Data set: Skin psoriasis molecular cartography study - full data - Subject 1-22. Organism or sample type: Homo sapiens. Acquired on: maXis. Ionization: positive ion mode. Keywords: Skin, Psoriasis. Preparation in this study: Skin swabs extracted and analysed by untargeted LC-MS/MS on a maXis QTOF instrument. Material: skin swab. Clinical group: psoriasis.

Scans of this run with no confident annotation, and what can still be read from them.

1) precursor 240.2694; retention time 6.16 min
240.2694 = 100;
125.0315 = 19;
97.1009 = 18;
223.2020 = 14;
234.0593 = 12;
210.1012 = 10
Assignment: The ion is C16H34N+. This scan alone may not settle the call.

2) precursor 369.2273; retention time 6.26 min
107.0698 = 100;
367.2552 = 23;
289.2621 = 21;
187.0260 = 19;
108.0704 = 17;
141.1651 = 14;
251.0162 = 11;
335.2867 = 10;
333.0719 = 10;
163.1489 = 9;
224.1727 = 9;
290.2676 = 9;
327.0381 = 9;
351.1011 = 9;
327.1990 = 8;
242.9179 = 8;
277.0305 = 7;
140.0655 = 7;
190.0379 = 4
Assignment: C17H37O6S+; most likely C17H36O6S as [M+H]+. No structure assigned. Class: Organic sulfuric acids and derivatives. This scan alone may not settle the call.
Candidates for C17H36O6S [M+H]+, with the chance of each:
- 2-(2-tridecoxyethoxy)ethyl hydrogen sulfate, CCCCCCCCCCCCCOCCOCCOS(=O)(=O)O: 0.33
- 2-(2-tridecan-2-yloxyethoxy)ethyl hydrogen sulfate, CCCCCCCCCCCC(C)OCCOCCOS(=O)(=O)O: 0.09
- something else: 0.58
Fragment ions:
- 107.0698 = C4H11O3+
- 141.1651 = C10H21+
- 163.1489 = C12H19+
- 187.0260 = C4H11O6S+

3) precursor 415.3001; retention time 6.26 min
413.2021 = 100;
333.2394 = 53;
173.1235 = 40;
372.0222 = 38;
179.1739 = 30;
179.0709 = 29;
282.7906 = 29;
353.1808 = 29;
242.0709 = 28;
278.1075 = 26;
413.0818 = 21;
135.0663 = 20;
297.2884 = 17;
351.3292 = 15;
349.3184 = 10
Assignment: Ion formula probably C21H44NaO6+. This ion alone may not settle the call.

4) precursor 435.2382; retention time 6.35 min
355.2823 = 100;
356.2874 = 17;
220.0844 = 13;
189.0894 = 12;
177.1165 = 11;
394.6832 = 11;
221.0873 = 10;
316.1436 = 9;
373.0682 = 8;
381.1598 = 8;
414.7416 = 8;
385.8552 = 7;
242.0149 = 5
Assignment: [M+Na]+ of C19H40O7S; a weak lead is 2-[2-(2-tridecoxyethoxy)ethoxy]ethyl hydrogen sulfate, CCCCCCCCCCCCCOCCOCCOCCOS(=O)(=O)O or something close to it.
Candidates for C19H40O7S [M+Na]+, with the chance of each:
- 2-[2-(2-tridecoxyethoxy)ethoxy]ethyl hydrogen sulfate, CCCCCCCCCCCCCOCCOCCOCCOS(=O)(=O)O: 0.67
- something else: 0.33
Fragment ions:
- 355.2823 = C19H40NaO4+

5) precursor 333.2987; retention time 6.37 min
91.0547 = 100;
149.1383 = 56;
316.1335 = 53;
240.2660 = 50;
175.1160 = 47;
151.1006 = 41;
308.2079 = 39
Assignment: Ion formula probably C19H41O4+. This scan alone may not settle the call.

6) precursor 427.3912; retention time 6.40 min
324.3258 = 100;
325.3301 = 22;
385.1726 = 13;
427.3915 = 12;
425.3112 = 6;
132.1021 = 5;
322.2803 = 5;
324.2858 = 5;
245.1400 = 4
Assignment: [M+H]+ of C25H50N2O3; a weak lead is carboxymethyl-dimethyl-[3-(octadecanoylamino)propyl]azanium, CCCCCCCCCCCCCCCCCC(=O)NCCC[N+](C)(C)CC(=O)[O-] or something close to it.
Candidates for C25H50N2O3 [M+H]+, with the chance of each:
- carboxymethyl-dimethyl-[3-(octadecanoylamino)propyl]azanium, CCCCCCCCCCCCCCCCCC(=O)NCCC[N+](C)(C)CC(=O)[O-]: 0.60
- CC(C)CCCCCCCCCCCCCCC(=O)NCCC[N+](C)(C)CC(=O)[O-]: 0.04
- something else: 0.36
Fragment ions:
- 132.1021 = C6H14NO2+
- 324.3258 = C21H42NO+
- 427.3915 = precursor

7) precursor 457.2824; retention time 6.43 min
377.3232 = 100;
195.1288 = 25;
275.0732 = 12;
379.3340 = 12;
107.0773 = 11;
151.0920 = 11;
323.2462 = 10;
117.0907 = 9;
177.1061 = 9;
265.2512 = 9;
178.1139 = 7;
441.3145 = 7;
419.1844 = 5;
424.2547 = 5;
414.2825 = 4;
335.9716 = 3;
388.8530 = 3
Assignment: C21H45O8S+; most likely C21H44O8S as [M+H]+. No structure assigned.

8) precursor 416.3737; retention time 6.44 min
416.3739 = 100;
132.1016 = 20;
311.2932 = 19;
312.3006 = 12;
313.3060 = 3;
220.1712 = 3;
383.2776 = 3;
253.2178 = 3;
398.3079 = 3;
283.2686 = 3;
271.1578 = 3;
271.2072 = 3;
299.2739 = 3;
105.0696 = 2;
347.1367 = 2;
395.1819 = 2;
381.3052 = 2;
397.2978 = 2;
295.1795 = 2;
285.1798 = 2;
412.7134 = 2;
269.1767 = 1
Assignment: Ion formula probably C24H50NO4+. Class: Fatty Acyls.
Candidates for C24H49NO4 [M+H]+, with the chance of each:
- CCCCCCCCCCCCCCCCCC(=O)OCCN(CCO)CCO: 0.16
- 2-[2-(2-aminoethoxy)ethoxy]ethyl octadecanoate, CCCCCCCCCCCCCCCCCC(=O)OCCOCCOCCN: 0.03
- something else: 0.81
Fragment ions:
- 105.0696 = C8H9+
- 132.1016 = C6H14NO2+
- 220.1712 = C14H22NO+
- 299.2739 = C22H35+
- 311.2932 = C20H39O2+
- 416.3739 = precursor

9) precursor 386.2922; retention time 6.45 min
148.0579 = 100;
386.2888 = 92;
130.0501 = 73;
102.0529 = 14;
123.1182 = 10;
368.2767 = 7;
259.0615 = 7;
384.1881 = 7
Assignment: Ion formula probably C21H40NO5+. This scan alone may not settle the call.

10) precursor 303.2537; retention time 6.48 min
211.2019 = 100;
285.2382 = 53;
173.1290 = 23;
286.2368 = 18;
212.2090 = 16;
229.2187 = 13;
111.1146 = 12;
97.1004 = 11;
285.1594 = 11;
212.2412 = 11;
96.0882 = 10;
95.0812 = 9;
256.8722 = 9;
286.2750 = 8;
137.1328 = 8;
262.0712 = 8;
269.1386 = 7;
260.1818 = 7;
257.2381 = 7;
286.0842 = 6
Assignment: The ion is C17H35O4+. Much of the strong signal is not assigned to this ion.

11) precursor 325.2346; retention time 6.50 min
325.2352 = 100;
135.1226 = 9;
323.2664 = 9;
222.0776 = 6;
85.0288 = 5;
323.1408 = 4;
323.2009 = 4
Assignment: Ion formula probably C17H34NaO4+. This scan alone may not settle the call.

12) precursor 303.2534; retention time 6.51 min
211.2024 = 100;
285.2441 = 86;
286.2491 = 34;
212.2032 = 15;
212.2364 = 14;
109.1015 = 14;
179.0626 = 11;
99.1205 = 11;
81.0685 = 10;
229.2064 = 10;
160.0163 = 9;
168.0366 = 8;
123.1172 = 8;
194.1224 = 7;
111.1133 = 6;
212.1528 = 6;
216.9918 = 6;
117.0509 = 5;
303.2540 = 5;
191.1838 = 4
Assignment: The ion is C17H35O4+. This scan alone may not settle the call.

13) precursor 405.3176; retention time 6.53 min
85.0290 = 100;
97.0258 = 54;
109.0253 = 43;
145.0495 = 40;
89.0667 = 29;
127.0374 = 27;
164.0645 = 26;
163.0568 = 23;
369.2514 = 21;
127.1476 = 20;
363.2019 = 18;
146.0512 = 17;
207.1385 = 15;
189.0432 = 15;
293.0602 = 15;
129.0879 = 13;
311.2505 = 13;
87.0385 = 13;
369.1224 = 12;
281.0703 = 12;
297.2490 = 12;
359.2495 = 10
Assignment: Ion formula probably C22H45O6+. This scan alone may not settle the call. Much of the strong signal is not assigned to this ion.

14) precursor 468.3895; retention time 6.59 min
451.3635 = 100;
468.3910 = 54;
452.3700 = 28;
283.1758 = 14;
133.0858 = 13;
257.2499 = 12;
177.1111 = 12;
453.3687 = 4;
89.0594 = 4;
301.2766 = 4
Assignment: [M+NH4]+ of C24H50O7; a weak lead is Hexaethylene glycol monododecyl ether, CCCCCCCCCCCCOCCOCCOCCOCCOCCOCCO or something close to it.
Candidates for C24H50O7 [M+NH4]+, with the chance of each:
- Hexaethylene glycol monododecyl ether, CCCCCCCCCCCCOCCOCCOCCOCCOCCOCCO: 0.70
- something else: 0.30
Fragment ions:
- 283.1758 = C12H27O7+
- 451.3635 = C24H51O7+
- 468.3910 = precursor

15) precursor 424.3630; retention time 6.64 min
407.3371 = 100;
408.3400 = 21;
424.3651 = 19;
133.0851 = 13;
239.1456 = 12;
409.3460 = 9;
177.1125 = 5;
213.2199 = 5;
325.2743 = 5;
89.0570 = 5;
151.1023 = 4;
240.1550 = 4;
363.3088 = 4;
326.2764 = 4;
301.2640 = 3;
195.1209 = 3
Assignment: [M+NH4]+ of C22H46O6; probably Laureth-5, CCCCCCCCCCCCOCCOCCOCCOCCOCCO or a near isomer.
Candidates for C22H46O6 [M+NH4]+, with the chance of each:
- Laureth-5, CCCCCCCCCCCCOCCOCCOCCOCCOCCO: 0.79
- CCCCCCCCC(C)CCOCCOCCOCCOCCOCCO: 0.03
- something else: 0.18
Fragment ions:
- 213.2199 = C14H29O+
- 325.2743 = C20H37O3+
- 363.3088 = C20H43O5+
- 407.3371 = C22H47O6+
- 424.3651 = precursor

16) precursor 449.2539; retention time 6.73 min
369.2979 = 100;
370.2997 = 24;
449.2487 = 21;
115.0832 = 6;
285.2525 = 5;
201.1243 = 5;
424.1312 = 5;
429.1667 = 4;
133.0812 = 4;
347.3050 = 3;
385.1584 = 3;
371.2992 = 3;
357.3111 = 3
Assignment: [M+Na]+ of C20H42O7S; a weak lead is 2-[2-(2-tetradecoxyethoxy)ethoxy]ethyl hydrogen sulfate, CCCCCCCCCCCCCCOCCOCCOCCOS(=O)(=O)O or something close to it. This scan alone may not settle the call.
Candidates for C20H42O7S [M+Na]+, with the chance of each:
- 2-[2-(2-tetradecoxyethoxy)ethoxy]ethyl hydrogen sulfate, CCCCCCCCCCCCCCOCCOCCOCCOS(=O)(=O)O: 0.50
- something else: 0.50
Fragment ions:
- 369.2979 = C20H42NaO4+

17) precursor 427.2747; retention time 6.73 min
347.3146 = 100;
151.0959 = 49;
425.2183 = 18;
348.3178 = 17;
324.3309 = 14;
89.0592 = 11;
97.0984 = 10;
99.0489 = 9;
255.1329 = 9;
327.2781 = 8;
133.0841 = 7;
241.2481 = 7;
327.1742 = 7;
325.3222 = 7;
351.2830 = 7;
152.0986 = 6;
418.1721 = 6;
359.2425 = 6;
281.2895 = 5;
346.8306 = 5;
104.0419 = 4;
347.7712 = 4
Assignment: C20H43O7S+; most likely C20H42O7S as [M+H]+. No structure assigned. This scan alone may not settle the call.
Candidates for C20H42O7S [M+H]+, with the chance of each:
- 2-[2-(2-tetradecoxyethoxy)ethoxy]ethyl hydrogen sulfate, CCCCCCCCCCCCCCOCCOCCOCCOS(=O)(=O)O: 0.27
- something else: 0.73
Fragment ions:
- 89.0592 = C4H9O2+
- 151.0959 = C6H15O4+
- 347.3146 = C20H43O4+
- 359.2425 = C19H35O6+

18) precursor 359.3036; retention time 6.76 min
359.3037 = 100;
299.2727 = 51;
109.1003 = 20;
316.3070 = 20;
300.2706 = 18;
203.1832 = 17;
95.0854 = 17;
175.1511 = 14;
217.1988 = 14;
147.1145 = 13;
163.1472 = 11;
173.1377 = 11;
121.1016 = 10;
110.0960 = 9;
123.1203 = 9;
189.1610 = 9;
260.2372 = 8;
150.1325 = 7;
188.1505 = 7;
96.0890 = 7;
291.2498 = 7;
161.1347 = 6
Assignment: Fragments with one fitting formula: 121.1016 C9H13+, 110.0960 C7H12N+, 95.0854 C7H11+.

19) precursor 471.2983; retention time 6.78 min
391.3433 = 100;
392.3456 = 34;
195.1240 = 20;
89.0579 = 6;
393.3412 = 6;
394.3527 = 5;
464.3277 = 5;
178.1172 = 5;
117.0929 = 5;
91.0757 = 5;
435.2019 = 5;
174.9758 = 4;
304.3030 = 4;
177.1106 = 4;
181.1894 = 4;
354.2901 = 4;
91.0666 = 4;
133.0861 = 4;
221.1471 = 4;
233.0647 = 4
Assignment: [M+H]+ of C22H46O8S; a weak lead is CCCCCCCCCCCCCCOCCOCCOCCOCCOS(=O)(=O)O or something close to it. Class: Organic sulfuric acids and derivatives. This scan alone may not settle the call.
Candidates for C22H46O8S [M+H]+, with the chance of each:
- CCCCCCCCCCCCCCOCCOCCOCCOCCOS(=O)(=O)O: 0.66
- something else: 0.34
Fragment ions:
- 91.0757 = C4H11O2+
- 195.1240 = C8H19O5+
- 391.3433 = C22H47O5+

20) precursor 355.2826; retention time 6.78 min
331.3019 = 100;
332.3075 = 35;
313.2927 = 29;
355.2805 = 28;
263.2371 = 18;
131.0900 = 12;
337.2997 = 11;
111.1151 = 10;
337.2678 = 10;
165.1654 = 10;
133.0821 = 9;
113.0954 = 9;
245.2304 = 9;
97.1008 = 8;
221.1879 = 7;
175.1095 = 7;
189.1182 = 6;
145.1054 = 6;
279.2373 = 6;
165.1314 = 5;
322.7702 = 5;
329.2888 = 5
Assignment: The ion is C21H39O4+. This scan alone may not settle the call. Much of the strong signal is not assigned to this ion.

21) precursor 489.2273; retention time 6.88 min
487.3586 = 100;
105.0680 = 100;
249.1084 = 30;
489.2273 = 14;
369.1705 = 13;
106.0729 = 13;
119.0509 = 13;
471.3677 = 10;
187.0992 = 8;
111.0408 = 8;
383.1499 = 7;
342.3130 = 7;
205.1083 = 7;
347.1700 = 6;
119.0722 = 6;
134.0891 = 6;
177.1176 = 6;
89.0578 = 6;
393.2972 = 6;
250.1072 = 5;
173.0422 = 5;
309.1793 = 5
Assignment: Ion formula probably C30H33O6+. This ion alone may not settle the call. Much of the strong signal is not assigned to this ion.

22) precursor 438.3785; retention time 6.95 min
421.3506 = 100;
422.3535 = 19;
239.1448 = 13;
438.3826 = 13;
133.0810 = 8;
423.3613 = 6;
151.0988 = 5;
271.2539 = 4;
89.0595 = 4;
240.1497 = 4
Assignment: C23H52NO6+; most likely C23H48O6 as [M+NH4]+. No structure assigned. This scan alone may not settle the call.
Candidates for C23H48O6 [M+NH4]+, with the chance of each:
- 2-[2-[2-[2-(2-tridecoxyethoxy)ethoxy]ethoxy]ethoxy]ethanol, CCCCCCCCCCCCCOCCOCCOCCOCCOCCO: 0.10
- CC(C)CCCCCCCCCCOCCOCCOCCOCCOCCO: 0.03
- something else: 0.87
Fragment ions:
- 421.3506 = C23H49O6+
- 438.3826 = precursor
